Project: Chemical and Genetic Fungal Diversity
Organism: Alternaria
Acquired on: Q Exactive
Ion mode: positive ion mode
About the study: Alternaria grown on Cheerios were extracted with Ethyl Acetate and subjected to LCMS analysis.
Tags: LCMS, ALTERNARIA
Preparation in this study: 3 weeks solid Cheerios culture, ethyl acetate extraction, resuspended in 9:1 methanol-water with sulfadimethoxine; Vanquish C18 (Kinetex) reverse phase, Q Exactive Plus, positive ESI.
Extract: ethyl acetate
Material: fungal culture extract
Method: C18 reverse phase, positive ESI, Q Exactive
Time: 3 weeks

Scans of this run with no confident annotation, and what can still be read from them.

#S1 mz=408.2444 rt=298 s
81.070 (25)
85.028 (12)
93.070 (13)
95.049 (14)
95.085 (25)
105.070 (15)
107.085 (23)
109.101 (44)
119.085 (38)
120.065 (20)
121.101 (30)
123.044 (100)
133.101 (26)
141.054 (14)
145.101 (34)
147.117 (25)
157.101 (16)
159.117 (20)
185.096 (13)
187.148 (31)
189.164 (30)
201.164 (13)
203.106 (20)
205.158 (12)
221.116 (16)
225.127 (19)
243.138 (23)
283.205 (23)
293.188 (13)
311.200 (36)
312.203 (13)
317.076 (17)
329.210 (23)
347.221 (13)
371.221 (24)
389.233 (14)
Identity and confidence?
By mass alone: 159.117 C12H15+, 157.101 C12H13+, 147.117 C11H15+, 145.101 C11H13+, 141.054 C7H9O3+, 123.044 C7H7O2+, 120.065 C4H10NO3+, 119.085 C9H11+, 109.101 C8H13+, 107.085 C8H11+, 105.070 C8H9+, 95.085 C7H11+, 95.049 C6H7O+, 93.070 C7H9+, 85.028 C4H5O2+, 81.070 C6H9+.

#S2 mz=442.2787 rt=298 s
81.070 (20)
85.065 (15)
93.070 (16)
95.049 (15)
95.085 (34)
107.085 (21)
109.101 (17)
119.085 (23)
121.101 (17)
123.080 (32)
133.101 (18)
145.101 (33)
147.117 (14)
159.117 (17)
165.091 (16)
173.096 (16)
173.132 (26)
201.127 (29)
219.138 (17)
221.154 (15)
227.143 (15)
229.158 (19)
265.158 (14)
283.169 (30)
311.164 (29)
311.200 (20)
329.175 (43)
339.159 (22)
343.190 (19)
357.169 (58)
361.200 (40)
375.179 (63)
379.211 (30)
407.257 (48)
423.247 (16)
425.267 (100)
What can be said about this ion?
By mass alone: 173.132 C13H17+, 159.117 C12H15+, 147.117 C11H15+, 145.101 C11H13+, 123.080 C8H11O+, 119.085 C9H11+, 109.101 C8H13+, 107.085 C8H11+, 95.085 C7H11+, 95.049 C6H7O+, 93.070 C7H9+, 85.065 C5H9O+, 81.070 C6H9+.

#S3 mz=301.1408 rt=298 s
81.070 (1) C6H9+
85.028 (2) C4H5O2+
95.085 (1) C7H11+
105.070 (1) C8H9+
107.086 (1) C8H11+
109.101 (1) C8H13+
119.086 (1) C9H11+
143.086 (1) C11H11+
145.101 (4) C11H13+
157.101 (2) C12H13+
159.081 (1) C11H11O+
159.117 (2) C12H15+
161.096 (2) C11H13O+
171.117 (1) C13H15+
173.096 (2) C12H13O+
173.132 (1) C13H17+
185.132 (1) C14H17+
187.112 (1) C13H15O+
195.117 (2) C15H15+
199.112 (1) C14H15O+
209.133 (1) C16H17+ (loss of H5NaO4)
211.112 (2) C15H15O+ (loss of CH7NaO3)
213.127 (2) C15H17O+ (loss of CH5NaO3)
227.143 (1) C16H19O+ (loss of H3NaO3)
237.127 (1)
241.122 (1) C16H17O2+ (loss of H5NaO2)
255.138 (2)
255.175 (1)
257.151 (4) C15H22NaO2+ (loss of CO2)
259.059 (1)
261.076 (3)
261.148 (1) C16H21O3+ (loss of HNaO)
283.133 (2)
283.169 (2)
283.205 (1)
301.141 (100) C16H22NaO4+ precursor
Identity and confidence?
Ion formula probably C16H22NaO4+.

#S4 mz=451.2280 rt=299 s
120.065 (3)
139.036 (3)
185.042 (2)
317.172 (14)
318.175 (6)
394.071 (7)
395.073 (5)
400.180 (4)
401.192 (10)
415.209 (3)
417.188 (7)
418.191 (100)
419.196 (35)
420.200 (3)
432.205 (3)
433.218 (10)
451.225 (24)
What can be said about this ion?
Ion formula probably C22H36NaO8+. A better scan would help confirm this. Much of the strong signal is not assigned to this ion.

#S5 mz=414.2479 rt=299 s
81.070 (9) C6H9+
87.044 (17) C4H7O2+
95.085 (13) C7H11+
107.085 (13) C8H11+
109.101 (10) C8H13+
115.039 (14) C5H7O3+
119.086 (28) C9H11+
125.096 (10) C8H13O+
133.101 (15)
145.101 (16) C11H13+
147.117 (13) C11H15+
159.117 (36) C12H15+
173.132 (15) C13H17+
175.148 (18) C13H19+
185.132 (9) C14H17+
201.164 (12) C15H21+
203.143 (24) C14H19O+
211.148 (11) C16H19+
219.174 (10) C15H23O+
221.153 (66) C14H21O2+
229.158 (100)
230.162 (11)
247.169 (96) C16H23O2+
248.173 (10)
263.127 (11)
265.180 (90) C16H25O3+
266.183 (10)
279.174 (11) C20H23O+
297.185 (20) C20H25O2+
315.195 (21) C20H27O3+ (loss of CH9NO4)
325.180 (24) C21H25O3+ (loss of H11NO4)
333.206 (12) C20H29O4+ (loss of CH7NO3)
343.190 (54) C21H27O4+ (loss of H9NO3)
361.200 (78) C21H29O5+ (loss of 2 H2O + NH3)
362.203 (12)
379.209 (51)
Annotation?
C21H36NO7+; most likely C21H32O7 as [M+NH4]+. No structure assigned.

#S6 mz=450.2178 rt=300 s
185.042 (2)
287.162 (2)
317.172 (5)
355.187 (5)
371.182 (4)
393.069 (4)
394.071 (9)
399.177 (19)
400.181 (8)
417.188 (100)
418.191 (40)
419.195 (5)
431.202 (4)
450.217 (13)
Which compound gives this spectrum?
C22H34NaO8+; most likely C22H34O8 as [M+Na]+. No structure assigned. What was isolated is the M+1 isotope of that ion.

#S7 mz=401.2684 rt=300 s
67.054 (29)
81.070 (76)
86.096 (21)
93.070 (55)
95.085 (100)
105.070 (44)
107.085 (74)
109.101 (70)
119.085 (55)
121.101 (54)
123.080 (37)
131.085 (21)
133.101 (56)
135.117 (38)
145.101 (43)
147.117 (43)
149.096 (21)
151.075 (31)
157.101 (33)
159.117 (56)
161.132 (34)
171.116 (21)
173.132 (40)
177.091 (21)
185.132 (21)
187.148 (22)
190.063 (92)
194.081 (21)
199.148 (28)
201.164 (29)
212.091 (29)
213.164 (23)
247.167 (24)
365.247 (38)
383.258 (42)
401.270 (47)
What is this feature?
Precursor loses H2O to 383.258, 2 H2O to 365.247. By mass alone: 173.132 C13H17+, 171.116 C13H15+, 161.132 C12H17+, 159.117 C12H15+, 157.101 C12H13+, 151.075 C9H11O2+, 149.096 C10H13O+, 147.117 C11H15+, 145.101 C11H13+, 135.117 C10H15+, 131.085 C10H11+, 123.080 C8H11O+, 119.085 C9H11+, 109.101 C8H13+, 107.085 C8H11+, 105.070 C8H9+, 95.085 C7H11+, 93.070 C7H9+, 86.096 C5H12N+, 81.070 C6H9+, 67.054 C5H7+.

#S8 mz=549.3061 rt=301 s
67.054 (12) C5H7+
81.070 (10) C6H9+
85.065 (50) C5H9O+
95.049 (12) C6H7O+
95.085 (17) C7H11+
107.085 (22) C8H11+
109.101 (11) C8H13+
113.060 (28) C6H9O2+
121.101 (12)
123.080 (26) C8H11O+
145.101 (12) C11H13+
147.080 (9) C10H11O+
147.117 (16) C11H15+
159.080 (9) C11H11O+
159.117 (11) C12H15+
161.132 (10) C12H17+
173.096 (11) C12H13O+
185.132 (10) C14H17+
201.164 (11) C15H21+
267.174 (15) C19H23O+
285.185 (42) C19H25O2+
297.221 (24) C21H29O+
313.216 (16) C21H29O2+
315.231 (38) C21H31O2+
337.216 (23) C23H29O2+
339.231 (25) C23H31O2+
359.221 (13) C22H31O4+
391.262 (29) C27H35O2+
409.273 (90) C27H37O3+
410.277 (13)
427.284 (100) C27H39O4+
428.287 (16)
445.294 (20) C27H41O5+
513.283 (17) C30H41O7+ (loss of 2 H2O)
531.295 (12) C30H43O8+ (loss of H2O)
549.306 (67) C30H45O9+ precursor
Best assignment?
C30H45O9+; most likely C30H44O9 as [M+H]+. No structure assigned.

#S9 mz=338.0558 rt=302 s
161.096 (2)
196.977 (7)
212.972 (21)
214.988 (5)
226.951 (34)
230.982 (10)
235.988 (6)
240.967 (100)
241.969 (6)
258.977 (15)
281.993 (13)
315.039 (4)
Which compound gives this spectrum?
Likely inorganic or metal-containing ion.

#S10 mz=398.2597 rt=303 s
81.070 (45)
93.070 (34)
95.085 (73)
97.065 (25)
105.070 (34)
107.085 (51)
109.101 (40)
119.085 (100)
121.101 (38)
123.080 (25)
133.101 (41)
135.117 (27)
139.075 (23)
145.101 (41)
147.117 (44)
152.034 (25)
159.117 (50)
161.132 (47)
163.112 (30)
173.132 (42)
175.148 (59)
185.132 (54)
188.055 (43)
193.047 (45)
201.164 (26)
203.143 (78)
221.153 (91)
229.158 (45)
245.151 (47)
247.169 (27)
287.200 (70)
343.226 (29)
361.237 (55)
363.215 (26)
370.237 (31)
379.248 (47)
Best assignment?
By mass alone: 173.132 C13H17+, 163.112 C11H15O+, 161.132 C12H17+, 159.117 C12H15+, 147.117 C11H15+, 145.101 C11H13+, 139.075 C8H11O2+, 135.117 C10H15+, 123.080 C8H11O+, 119.085 C9H11+, 109.101 C8H13+, 107.085 C8H11+, 105.070 C8H9+, 97.065 C6H9O+, 95.085 C7H11+, 93.070 C7H9+, 81.070 C6H9+.

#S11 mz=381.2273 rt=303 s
81.070 (40) C6H9+
87.044 (43) C4H7O2+
93.070 (27) C7H9+
95.085 (55) C7H11+
99.044 (22) C5H7O2+
105.070 (23) C8H9+
107.085 (45) C8H11+
109.101 (48) C8H13+
115.039 (23) C5H7O3+
119.085 (91) C9H11+
120.089 (29)
121.101 (31)
133.101 (42)
145.101 (37) C11H13+
147.117 (44) C11H15+
157.101 (27) C12H13+
159.117 (33) C12H15+
175.148 (35) C13H19+
176.152 (22)
185.133 (21) C14H17+
187.148 (25) C14H19+
201.091 (25) C13H13O2+
203.143 (36) C14H19O+
204.146 (25)
221.153 (75) C14H21O2+
222.157 (44)
229.158 (22) C16H21O+
230.162 (25)
287.165 (25) C18H23O3+ (loss of C3H10O3)
309.185 (35) C21H25O2+ (loss of H8O4)
316.199 (22)
327.195 (56) C21H27O3+ (loss of 3 H2O)
344.193 (32)
345.205 (100) C21H29O4+ (loss of 2 H2O)
362.204 (30)
363.215 (78)
Identity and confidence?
C21H33O6+; most likely C21H32O6 as [M+H]+. No structure assigned.

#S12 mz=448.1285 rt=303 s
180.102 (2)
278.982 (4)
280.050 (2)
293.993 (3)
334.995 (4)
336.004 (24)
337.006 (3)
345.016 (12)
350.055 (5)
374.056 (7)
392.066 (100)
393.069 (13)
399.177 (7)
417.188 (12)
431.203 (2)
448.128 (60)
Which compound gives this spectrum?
Likely metal adduct ion.

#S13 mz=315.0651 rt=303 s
259.075 (4) C18H11O2+ (loss of C2O2)
287.070 (48) C19H11O3+ (loss of CO)
288.073 (6)
296.091 (11)
297.095 (3)
297.186 (1)
315.065 (100) C20H11O4+ precursor
Annotation?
Ion formula probably C20H11O4+. Another ion of the same compound would help confirm this.

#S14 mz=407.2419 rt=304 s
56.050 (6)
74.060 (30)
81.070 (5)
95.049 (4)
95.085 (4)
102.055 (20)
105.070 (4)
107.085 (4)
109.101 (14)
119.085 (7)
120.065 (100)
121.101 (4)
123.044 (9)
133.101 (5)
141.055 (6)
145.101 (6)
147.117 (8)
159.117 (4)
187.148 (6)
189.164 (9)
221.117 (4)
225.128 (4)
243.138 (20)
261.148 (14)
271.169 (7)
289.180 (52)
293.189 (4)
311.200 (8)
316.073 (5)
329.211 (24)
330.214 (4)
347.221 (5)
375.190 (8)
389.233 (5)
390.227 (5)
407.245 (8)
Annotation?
C23H35O6+; most likely C23H34O6 as [M+H]+. No structure assigned. Much of the strong signal is not assigned to this ion.

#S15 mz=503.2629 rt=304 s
69.070 (30) C5H9+
81.070 (58) C6H9+
83.085 (41) C6H11+
93.070 (30) C7H9+
95.085 (100) C7H11+
105.070 (32) C8H9+
107.085 (79) C8H11+
109.065 (25) C7H9O+
109.101 (34) C8H13+
113.096 (26) C7H13O+
119.085 (39) C9H11+
121.101 (60)
123.117 (77) C9H15+
133.101 (42)
135.080 (21) C9H11O+
137.060 (30) C8H9O2+
137.096 (22) C9H13O+
145.101 (34) C11H13+
147.117 (26) C11H15+
149.096 (23) C10H13O+
159.117 (21) C12H15+
161.096 (27) C11H13O+
163.039 (21) C9H7O3+
163.112 (40) C11H15O+
173.096 (20) C12H13O+
175.111 (19) C12H15O+
181.049 (42) C9H9O4+
215.179 (20) C16H23+
231.174 (19) C16H23O+
233.190 (43) C16H25O+
301.086 (33)
406.083 (25)
425.268 (22) C27H37O4+ (loss of CH2O4)
467.240 (58)
485.064 (26)
485.257 (27)
Identity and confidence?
Ion formula probably C28H39O8+.

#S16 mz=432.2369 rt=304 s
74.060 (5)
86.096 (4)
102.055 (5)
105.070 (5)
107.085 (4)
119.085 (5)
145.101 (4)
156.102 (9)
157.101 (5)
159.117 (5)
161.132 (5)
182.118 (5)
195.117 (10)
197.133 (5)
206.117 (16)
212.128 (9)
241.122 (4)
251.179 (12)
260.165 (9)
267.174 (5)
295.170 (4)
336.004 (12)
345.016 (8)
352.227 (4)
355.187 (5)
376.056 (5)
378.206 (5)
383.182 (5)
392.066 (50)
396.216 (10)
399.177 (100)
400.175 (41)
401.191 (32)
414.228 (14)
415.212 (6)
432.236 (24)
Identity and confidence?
The ion is C24H34NO6+. A better scan would help confirm this. Much of the strong signal is not assigned to this ion.
